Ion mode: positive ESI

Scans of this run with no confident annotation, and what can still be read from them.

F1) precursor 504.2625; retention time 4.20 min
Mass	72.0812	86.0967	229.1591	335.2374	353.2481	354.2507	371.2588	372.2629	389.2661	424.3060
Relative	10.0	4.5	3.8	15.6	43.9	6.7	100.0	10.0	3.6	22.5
Best ion formula, uncertain: C24H42NO8S+.

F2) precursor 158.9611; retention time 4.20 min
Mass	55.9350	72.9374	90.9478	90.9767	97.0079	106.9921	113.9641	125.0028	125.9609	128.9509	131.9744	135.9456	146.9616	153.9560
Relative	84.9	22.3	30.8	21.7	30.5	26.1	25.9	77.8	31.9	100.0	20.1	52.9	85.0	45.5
Likely inorganic or metal-containing ion.

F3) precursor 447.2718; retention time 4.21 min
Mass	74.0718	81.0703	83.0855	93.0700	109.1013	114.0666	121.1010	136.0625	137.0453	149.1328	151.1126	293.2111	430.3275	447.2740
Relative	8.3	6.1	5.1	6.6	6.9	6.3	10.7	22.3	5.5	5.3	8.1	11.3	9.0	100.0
Best ion formula, uncertain: C24H40NaO6+. A better scan would help confirm this.
Annotated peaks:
- m/z 81.0703 C6H9+
- m/z 83.0855 C6H11+
- m/z 93.0700 C7H9+
- m/z 109.1013 C8H13+
- m/z 121.1010 C9H13+
- m/z 137.0453 C4H9O5+
- m/z 149.1328 C11H17+
- m/z 151.1126 C10H15O+
- m/z 293.2111 C18H29O3+
- m/z 447.2740 C24H40NaO6+ precursor

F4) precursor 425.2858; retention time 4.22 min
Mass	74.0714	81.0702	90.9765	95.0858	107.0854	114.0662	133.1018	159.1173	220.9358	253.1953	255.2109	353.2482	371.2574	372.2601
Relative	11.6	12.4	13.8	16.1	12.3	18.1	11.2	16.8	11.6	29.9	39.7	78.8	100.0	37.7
By mass alone: 159.1173 C12H15+, 133.1018 C10H13+, 114.0662 C4H8N3O+, 107.0854 C8H11+, 95.0858 C7H11+, 81.0702 C6H9+, 74.0714 C2H8N3+. No formula scored well. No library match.

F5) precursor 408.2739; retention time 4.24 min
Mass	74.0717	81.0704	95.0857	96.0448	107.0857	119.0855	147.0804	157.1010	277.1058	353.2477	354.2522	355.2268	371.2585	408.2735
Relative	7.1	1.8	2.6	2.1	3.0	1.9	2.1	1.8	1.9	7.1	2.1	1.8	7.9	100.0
By mass alone: 157.1010 C12H13+, 119.0855 C9H11+, 107.0857 C8H11+, 96.0448 C5H6NO+, 95.0857 C7H11+, 81.0704 C6H9+, 74.0717 C2H8N3+. No formula scored well. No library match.

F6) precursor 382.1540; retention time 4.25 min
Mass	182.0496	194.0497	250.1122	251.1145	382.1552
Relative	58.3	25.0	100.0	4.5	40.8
[M+H]+ of C16H23N5O4S, probably CSc1nc(NCC=C(C)C)c2ncn(C3OC(CO)C(O)C3O)c2n1. Class: Purine nucleosides.
Annotated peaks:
- m/z 182.0496 C6H8N5S+
- m/z 194.0497 C7H8N5S+
- m/z 250.1122 C11H16N5S+ (*n1cnc2c(NCC=C(C)C)nc(SC)nc21)
- m/z 382.1552 C16H24N5O4S+ precursor
Candidates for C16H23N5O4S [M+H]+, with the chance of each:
- 0.75 CSc1nc(NCC=C(C)C)c2ncn(C3OC(CO)C(O)C3O)c2n1
- 0.25 other

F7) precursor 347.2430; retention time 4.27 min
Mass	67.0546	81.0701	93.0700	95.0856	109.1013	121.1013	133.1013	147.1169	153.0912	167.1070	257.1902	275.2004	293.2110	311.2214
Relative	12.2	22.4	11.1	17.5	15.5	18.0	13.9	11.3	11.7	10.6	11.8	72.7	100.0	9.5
Ion C18H35O6+, likely [M+H]+ of C18H34O6; structure open. Class: Fatty Acyls.
Annotated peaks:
- m/z 67.0546 C5H7+
- m/z 81.0701 C6H9+
- m/z 93.0700 C7H9+
- m/z 95.0856 C7H11+
- m/z 109.1013 C8H13+
- m/z 121.1013 C9H13+
- m/z 133.1013 C10H13+
- m/z 147.1169 C11H15+
- m/z 153.0912 C9H13O2+
- m/z 167.1070 C10H15O2+
- m/z 257.1902 C18H25O+
- m/z 275.2004 C18H27O2+
- m/z 293.2110 C18H29O3+
- m/z 311.2214 C18H31O4+
Candidates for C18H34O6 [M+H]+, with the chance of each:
- 0.30 Phloionic acid, O=C(O)CCCCCCCC(O)C(O)CCCCCCCC(=O)O
- 0.70 other

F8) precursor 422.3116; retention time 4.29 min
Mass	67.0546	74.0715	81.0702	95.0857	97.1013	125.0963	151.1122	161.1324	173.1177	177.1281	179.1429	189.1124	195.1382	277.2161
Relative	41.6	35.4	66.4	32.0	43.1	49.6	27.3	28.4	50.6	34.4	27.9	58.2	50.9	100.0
Likely the lipid MG 18:1;O3 (C21H40O7, [M+NH4]+).
Annotated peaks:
- m/z 67.0546 C5H7+
- m/z 81.0702 C6H9+
- m/z 95.0857 C7H11+
- m/z 97.1013 C7H13+
- m/z 125.0963 C8H13O+
- m/z 151.1122 C10H15O+
- m/z 161.1324 C12H17+
- m/z 173.1177 C9H17O3+
- m/z 177.1281 C12H17O+
- m/z 179.1429 C12H19O+
- m/z 189.1124 C9H17O4+
- m/z 195.1382 C12H19O2+
- m/z 277.2161 C18H29O2+

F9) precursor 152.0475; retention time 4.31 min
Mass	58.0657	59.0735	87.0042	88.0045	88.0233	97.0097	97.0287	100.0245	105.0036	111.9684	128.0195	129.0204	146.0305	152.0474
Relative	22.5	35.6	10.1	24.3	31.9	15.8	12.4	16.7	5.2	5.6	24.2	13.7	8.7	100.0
Best ion formula, uncertain: C6H11KNO+. This ion alone may not settle the call.

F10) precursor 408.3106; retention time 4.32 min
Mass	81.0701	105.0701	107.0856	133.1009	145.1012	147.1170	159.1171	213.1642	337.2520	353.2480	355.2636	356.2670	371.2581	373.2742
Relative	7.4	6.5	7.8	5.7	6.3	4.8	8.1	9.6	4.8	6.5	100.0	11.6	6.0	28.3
[M+NH4]+ of C24H38O4; a weak lead is 7alpha-hydroxy-3-oxo-5beta-cholan-24-oate, CC(CCC(=O)O)C1CCC2C3C(O)CC4CC(=O)CCC4(C)C3CCC12C or something close to it. Class: Steroids and steroid derivatives.
Annotated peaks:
- m/z 81.0701 C6H9+
- m/z 105.0701 C8H9+
- m/z 107.0856 C8H11+
- m/z 133.1009 C10H13+
- m/z 145.1012 C11H13+
- m/z 147.1170 C11H15+
- m/z 159.1171 C12H15+
- m/z 213.1642 C16H21+
- m/z 337.2520 C24H33O+
- m/z 355.2636 C24H35O2+
- m/z 373.2742 C24H37O3+
Candidates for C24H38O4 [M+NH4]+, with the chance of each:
- 0.30 Apocholic acid, CC(CCC(=O)O)C1CCC2=C3CCC4CC(O)CCC4(C)C3CC(O)C21C
- 0.12 7alpha-hydroxy-3-oxo-5beta-cholan-24-oate, CC(CCC(=O)O)C1CCC2C3C(O)CC4CC(=O)CCC4(C)C3CCC12C
- 0.58 other

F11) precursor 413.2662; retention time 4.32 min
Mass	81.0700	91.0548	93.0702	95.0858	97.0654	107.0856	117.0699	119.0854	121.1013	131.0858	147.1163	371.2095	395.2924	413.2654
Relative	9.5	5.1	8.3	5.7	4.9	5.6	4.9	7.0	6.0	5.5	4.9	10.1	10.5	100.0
Ion C24H38NaO4+, likely [M+Na]+ of C24H38O4; structure open. A better scan would help confirm this.
Annotated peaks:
- m/z 81.0700 C6H9+
- m/z 91.0548 C7H7+
- m/z 93.0702 C7H9+
- m/z 95.0858 C7H11+
- m/z 97.0654 C6H9O+
- m/z 107.0856 C8H11+
- m/z 117.0699 C9H9+
- m/z 119.0854 C9H11+
- m/z 121.1013 C9H13+
- m/z 131.0858 C10H11+
- m/z 147.1163 C11H15+
- m/z 413.2654 C24H38NaO4+ precursor
Candidates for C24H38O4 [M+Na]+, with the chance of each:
- 0.35 Apocholic acid, CC(CCC(=O)O)C1CCC2=C3CCC4CC(O)CCC4(C)C3CC(O)C21C
- 0.12 3a,7k-chenodeoxy-cholic-acid, CC(CCC(=O)O)C1CCC2C3C(=O)CC4CC(O)CCC4(C)C3CCC12C
- 0.53 other

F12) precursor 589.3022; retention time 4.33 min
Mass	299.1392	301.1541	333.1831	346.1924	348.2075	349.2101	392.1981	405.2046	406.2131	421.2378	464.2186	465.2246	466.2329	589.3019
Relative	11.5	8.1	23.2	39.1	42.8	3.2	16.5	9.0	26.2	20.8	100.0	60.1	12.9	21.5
Ion C33H41N4O6+, likely [M+H]+ of C33H40N4O6; structure open. Class: Tetrapyrroles and derivatives.
Annotated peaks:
- m/z 299.1392 C17H19N2O3+
- m/z 301.1541 C17H21N2O3+
- m/z 333.1831 C21H23N3O+•
- m/z 346.1924 C22H24N3O+
- m/z 348.2075 C22H26N3O+
- m/z 392.1981 C23H26N3O3+
- m/z 406.2131 C24H28N3O3+
- m/z 464.2186 C26H30N3O5+
- m/z 465.2246 C26H31N3O5+•
- m/z 466.2329 C26H32N3O5+
- m/z 589.3019 C33H41N4O6+ precursor
Candidates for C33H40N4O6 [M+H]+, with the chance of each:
- 0.13 CC=C1C(=CC2=NC(=Cc3[nH]c(CC4NC(=O)C(CC)=C4C)c(C)c3CCC(=O)O)C(CCC(=O)O)=C2C)NC(=O)C1C (in silico)
- 0.87 other

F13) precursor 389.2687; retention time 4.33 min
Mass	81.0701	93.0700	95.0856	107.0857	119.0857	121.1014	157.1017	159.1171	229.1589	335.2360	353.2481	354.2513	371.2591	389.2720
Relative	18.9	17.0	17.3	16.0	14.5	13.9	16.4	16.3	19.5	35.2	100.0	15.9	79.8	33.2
[M+H-2H2O]+ of C24H40O6; probably CC(CCC(=O)O)C1CCC2C3C(O)C(O)C4CC(O)CCC4(C)C3CC(O)C12C or a near isomer. Class: Steroids and steroid derivatives.
Annotated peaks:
- m/z 81.0701 C6H9+
- m/z 93.0700 C7H9+
- m/z 95.0856 C7H11+
- m/z 107.0857 C8H11+
- m/z 119.0857 C9H11+
- m/z 121.1014 C9H13+
- m/z 157.1017 C12H13+
- m/z 159.1171 C12H15+
- m/z 229.1589 C16H21O+
- m/z 335.2360 C24H31O+
- m/z 353.2481 C24H33O2+
- m/z 371.2591 C24H35O3+
- m/z 389.2720 C24H37O4+ precursor
Candidates, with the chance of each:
- 0.11 3beta,7alpha,12alpha-Trihydroxychol-5-en-24-oic Acid, CC(CCC(=O)O)C1CCC2C3C(O)C=C4CC(O)CCC4(C)C3CC(O)C12C as [M+H-H2O]+
- 0.05 CC(CCC(=O)O)C1CCC2C3C(O)C(O)C4CC(O)CCC4(C)C3CC(O)C12C as [M+H-2H2O]+
- 0.04 CC(CCC(=O)O)C1CCC2C3C(=O)C(O)C4CC(O)CCC4(C)C3CCC12C as [M+H-H2O]+
- 0.80 other

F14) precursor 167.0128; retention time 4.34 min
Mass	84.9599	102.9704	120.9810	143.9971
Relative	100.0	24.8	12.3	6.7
Likely inorganic or metal-containing ion.

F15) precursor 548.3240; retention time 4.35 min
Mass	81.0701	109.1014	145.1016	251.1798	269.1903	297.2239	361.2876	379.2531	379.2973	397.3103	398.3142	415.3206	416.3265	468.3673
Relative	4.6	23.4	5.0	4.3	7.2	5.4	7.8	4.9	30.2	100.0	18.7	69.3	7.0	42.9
Best ion formula, uncertain: C27H50NO8S+.

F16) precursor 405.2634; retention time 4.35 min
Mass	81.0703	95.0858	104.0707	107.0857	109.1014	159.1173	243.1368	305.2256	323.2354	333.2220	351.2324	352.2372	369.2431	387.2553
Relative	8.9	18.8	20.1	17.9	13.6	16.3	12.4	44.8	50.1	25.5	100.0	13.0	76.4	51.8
Ion C24H37O5+, likely [M+H]+ of C24H36O5; structure open. Class: Steroids and steroid derivatives.
Annotated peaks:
- m/z 81.0703 C6H9+
- m/z 95.0858 C7H11+
- m/z 107.0857 C8H11+
- m/z 109.1014 C8H13+
- m/z 159.1173 C12H15+
- m/z 305.2256 C23H29+
- m/z 333.2220 C24H29O+
- m/z 351.2324 C24H31O2+
- m/z 369.2431 C24H33O3+
Candidates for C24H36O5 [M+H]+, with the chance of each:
- 0.15 12alpha-hydroxy-3,7-diketocholanic acid, CC(CCC(=O)O)C1CCC2C3C(=O)CC4CC(=O)CCC4(C)C3CC(O)C12C
- 0.09 3alpha,12alpha-Dihydroxy-6-oxo-5beta-chol-7-en-24-oic Acid, CC(CCC(=O)O)C1CCC2C3=CC(=O)C4CC(O)CCC4(C)C3CC(O)C21C
- 0.04 6,7-diketolithocholic acid, CC(CCC(=O)O)C1CCC2C3C(=O)C(=O)C4CC(O)CCC4(C)C3CCC12C
- 0.04 3alpha-Hydroxy-1,7-dioxo-5beta-cholan-24-oic Acid, CC(CCC(=O)O)C1CCC2C3C(=O)CC4CC(O)CC(=O)C4(C)C3CCC12C
- 0.03 2beta,3beta-Dihydroxy-6-oxo-5alpha-chol-7-en-24-oic acid, CC(CCC(=O)O)C1CCC2C3=CC(=O)C4CC(O)C(O)CC4(C)C3CCC21C
- 0.65 other

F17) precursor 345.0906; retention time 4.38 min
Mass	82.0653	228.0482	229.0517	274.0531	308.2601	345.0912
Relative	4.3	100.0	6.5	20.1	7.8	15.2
Ion C17H17N2O4S+, likely [M+H]+ of C17H16N2O4S; structure open. A better scan would help confirm this.
Annotated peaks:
- m/z 82.0653 C5H8N+
- m/z 228.0482 C13H10NOS+
- m/z 274.0531 C14H12NO3S+
- m/z 345.0912 C17H17N2O4S+ precursor

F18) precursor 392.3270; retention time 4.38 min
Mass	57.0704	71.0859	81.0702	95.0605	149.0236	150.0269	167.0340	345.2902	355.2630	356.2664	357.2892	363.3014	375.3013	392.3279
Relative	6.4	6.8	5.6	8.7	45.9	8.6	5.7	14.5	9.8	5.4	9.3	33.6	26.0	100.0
Best ion formula, uncertain: C23H42N3O2+.
Annotated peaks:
- m/z 57.0704 C4H9+
- m/z 71.0859 C5H11+
- m/z 81.0702 C6H9+
- m/z 95.0605 C5H7N2+
- m/z 345.2902 C22H37N2O+
- m/z 357.2892 C23H37N2O+
- m/z 363.3014 C22H39N2O2+
- m/z 375.3013 C23H39N2O2+
- m/z 392.3279 C23H42N3O2+ precursor

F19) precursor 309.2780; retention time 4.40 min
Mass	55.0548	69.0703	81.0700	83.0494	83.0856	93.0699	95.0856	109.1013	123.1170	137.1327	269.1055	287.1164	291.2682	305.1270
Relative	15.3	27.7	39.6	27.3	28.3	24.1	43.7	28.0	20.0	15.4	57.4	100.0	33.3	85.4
Ion C20H37O2+, likely [M+H]+ of C20H36O2; structure open.
Annotated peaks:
- m/z 55.0548 C4H7+
- m/z 69.0703 C5H9+
- m/z 81.0700 C6H9+
- m/z 83.0494 C5H7O+
- m/z 83.0856 C6H11+
- m/z 93.0699 C7H9+
- m/z 95.0856 C7H11+
- m/z 109.1013 C8H13+
- m/z 123.1170 C9H15+
- m/z 137.1327 C10H17+
- m/z 291.2682 C20H35O+

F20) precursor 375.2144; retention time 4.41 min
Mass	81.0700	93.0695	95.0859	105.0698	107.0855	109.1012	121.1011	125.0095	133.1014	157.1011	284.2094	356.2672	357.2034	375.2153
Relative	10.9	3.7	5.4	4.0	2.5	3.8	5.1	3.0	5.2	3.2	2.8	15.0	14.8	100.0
Ion C20H32NaO5+, likely [M+Na]+ of C20H32O5; structure open.
Annotated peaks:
- m/z 81.0700 C6H9+
- m/z 93.0695 C7H9+
- m/z 95.0859 C7H11+
- m/z 105.0698 C8H9+
- m/z 107.0855 C8H11+
- m/z 109.1012 C8H13+
- m/z 121.1011 C9H13+
- m/z 133.1014 C10H13+
- m/z 157.1011 C12H13+
- m/z 357.2034 C20H30NaO4+
- m/z 375.2153 C20H32NaO5+ precursor

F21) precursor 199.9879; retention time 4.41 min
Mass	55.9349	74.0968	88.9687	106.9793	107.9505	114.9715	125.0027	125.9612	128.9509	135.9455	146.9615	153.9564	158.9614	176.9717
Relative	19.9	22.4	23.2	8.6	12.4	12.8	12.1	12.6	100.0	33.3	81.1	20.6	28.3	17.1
Likely inorganic or metal-containing ion.

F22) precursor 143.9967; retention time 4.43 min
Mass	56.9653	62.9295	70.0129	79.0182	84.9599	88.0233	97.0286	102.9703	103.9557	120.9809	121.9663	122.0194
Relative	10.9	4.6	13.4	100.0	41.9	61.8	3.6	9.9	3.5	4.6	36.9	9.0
Likely inorganic or metal-containing ion. A better scan would help confirm this.

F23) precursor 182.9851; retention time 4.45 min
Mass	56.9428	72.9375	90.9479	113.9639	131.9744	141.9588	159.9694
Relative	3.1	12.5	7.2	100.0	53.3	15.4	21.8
Likely inorganic or metal-containing ion.

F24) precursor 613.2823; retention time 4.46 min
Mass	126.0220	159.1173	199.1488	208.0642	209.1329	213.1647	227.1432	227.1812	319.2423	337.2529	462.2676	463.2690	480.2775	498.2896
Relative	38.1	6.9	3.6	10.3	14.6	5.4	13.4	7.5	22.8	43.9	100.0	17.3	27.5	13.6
Ion formula C26H49N2O10S2+; adduct and structure open. Class: Steroids and steroid derivatives.
Annotated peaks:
- m/z 126.0220 C2H8NO3S+
- m/z 159.1173 C12H15+
- m/z 208.0642 C7H14NO4S+
- m/z 213.1647 C16H21+
- m/z 227.1432 C16H19O+

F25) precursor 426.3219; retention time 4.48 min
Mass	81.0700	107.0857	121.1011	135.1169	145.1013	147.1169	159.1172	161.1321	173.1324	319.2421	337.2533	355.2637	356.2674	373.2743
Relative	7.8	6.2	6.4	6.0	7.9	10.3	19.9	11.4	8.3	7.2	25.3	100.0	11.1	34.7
[M+NH4]+ of C24H40O5, probably Muricholic acid, CC(CCC(=O)O)C1CCC2C3C(O)C(O)C4CC(O)CCC4(C)C3CCC12C. Class: Steroids and steroid derivatives.
Annotated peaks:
- m/z 81.0700 C6H9+
- m/z 107.0857 C8H11+
- m/z 121.1011 C9H13+
- m/z 135.1169 C10H15+
- m/z 145.1013 C11H13+
- m/z 147.1169 C11H15+
- m/z 159.1172 C12H15+
- m/z 161.1321 C12H17+
- m/z 173.1324 C13H17+
- m/z 337.2533 C24H33O+
- m/z 355.2637 C24H35O2+
- m/z 373.2743 C24H37O3+
Candidates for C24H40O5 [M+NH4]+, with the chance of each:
- 0.73 Muricholic acid, CC(CCC(=O)O)C1CCC2C3C(O)C(O)C4CC(O)CCC4(C)C3CCC12C
- 0.05 CC(CCC(=O)O)C1CCC2C3C(O)CC4CC(O)CCC4(C)C3C(O)CC12C
- 0.22 other

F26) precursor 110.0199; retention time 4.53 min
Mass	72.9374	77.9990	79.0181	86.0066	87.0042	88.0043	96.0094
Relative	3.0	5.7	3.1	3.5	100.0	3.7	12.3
Reads as magnesium adduct ion (MgC2H4N3O+). A better scan would help confirm this.

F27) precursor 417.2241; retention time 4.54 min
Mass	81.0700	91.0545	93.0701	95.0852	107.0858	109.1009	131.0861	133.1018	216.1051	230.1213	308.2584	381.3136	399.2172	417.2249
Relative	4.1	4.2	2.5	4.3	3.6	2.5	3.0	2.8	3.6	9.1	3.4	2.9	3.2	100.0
Best ion formula, uncertain: C22H34NaO6+.
Annotated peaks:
- m/z 81.0700 C6H9+
- m/z 91.0545 C7H7+
- m/z 93.0701 C7H9+
- m/z 95.0852 C7H11+
- m/z 107.0858 C8H11+
- m/z 109.1009 C8H13+
- m/z 131.0861 C10H11+
- m/z 133.1018 C10H13+
- m/z 417.2249 C22H34NaO6+ precursor
Candidates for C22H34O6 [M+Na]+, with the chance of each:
- 0.07 CCC1C(O)=C2CCCC3(C)CC(C)C(O3)C(O)CC(C)C(=O)CC1OC2=O
- 0.03 Mangromicin C, CCCC1C(O)=C2CCC3(C)CC(C)C(O)C(CC(C)C(=O)CC1OC2=O)O3
- 0.03 CCCC1C(O)=C2CCC3(C)CC(C)CC(O3)C(O)C(C)C(=O)CC1OC2=O
- 0.87 other

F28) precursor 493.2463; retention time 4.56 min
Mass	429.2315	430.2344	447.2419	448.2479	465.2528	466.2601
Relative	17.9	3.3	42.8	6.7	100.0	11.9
Neutral losses: CO to 465.2528, CH2O2 to 447.2419, CH2O2 + H2O to 429.2315. Ranked ion formulas (unconfirmed): C23H41O9S+ (score 0.25, explains 79%); C25H38N2O6P+ (score 0.15, explains 80%). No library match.

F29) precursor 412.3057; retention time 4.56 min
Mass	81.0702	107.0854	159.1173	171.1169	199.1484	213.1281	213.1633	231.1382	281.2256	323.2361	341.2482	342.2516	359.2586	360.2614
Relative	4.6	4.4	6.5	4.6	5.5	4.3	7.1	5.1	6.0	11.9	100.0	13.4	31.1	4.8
Tentatively Norcholic acid, CC(CC(=O)O)C1CCC2C3C(O)CC4CC(O)CCC4(C)C3CC(O)C12C (C23H38O5, [M+NH4]+). Class: Steroids and steroid derivatives.
Annotated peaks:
- m/z 81.0702 C6H9+
- m/z 107.0854 C8H11+
- m/z 159.1173 C12H15+
- m/z 171.1169 C13H15+
- m/z 199.1484 C15H19+
- m/z 213.1281 C15H17O+
- m/z 213.1633 C16H21+
- m/z 281.2256 C21H29+
- m/z 323.2361 C23H31O+
- m/z 341.2482 C23H33O2+
- m/z 359.2586 C23H35O3+
Candidates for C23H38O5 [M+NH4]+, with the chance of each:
- 0.53 Norcholic acid, CC(CC(=O)O)C1CCC2C3C(O)CC4CC(O)CCC4(C)C3CC(O)C12C
- 0.08 CC(CCC(=O)O)C1CCC2C1C(O)CC1C2C(O)CC2CC(O)CCC21C
- 0.05 CC(CCC(=O)O)C1CCC2C3C(O)CC4CC(O)CCC4C3CC(O)C12C
- 0.04 Noravicholic acid, CC(CC(=O)O)C1C(O)CC2C3C(O)CC4CC(O)CCC4(C)C3CCC21C
- 0.04 CC(CCC(=O)O)C1C(O)CC2C1CCC1C2C(O)CC2CC(O)CCC21C
- 0.26 other
